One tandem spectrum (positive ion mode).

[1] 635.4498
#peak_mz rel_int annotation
89.0604 0.029
102.0685 0.031
117.0919 0.031 C6H13O2+
124.0819 0.054
177.0572 0.087
190.1204 0.029
262.2549 0.047
523.3232 0.151 C27H48NaO8+
524.3328 0.030
635.4481 1.000 C35H64NaO8+ precursor
Assignment: Likely formula C35H64O8 ([M+Na]+, ion C35H64NaO8+). Class: Fatty Acyls. (p = 0.76). Observed at 6.2 min.

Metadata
Organism: Zea mays with Bacillus subtilis
Acquired on: Q-Exactive
Preparation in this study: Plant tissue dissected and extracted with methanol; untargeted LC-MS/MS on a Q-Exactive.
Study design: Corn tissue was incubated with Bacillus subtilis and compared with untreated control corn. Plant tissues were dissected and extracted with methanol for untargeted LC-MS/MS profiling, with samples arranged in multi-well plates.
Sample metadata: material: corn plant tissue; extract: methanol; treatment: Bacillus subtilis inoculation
Dataset: Corn-Bacillus Interaction V
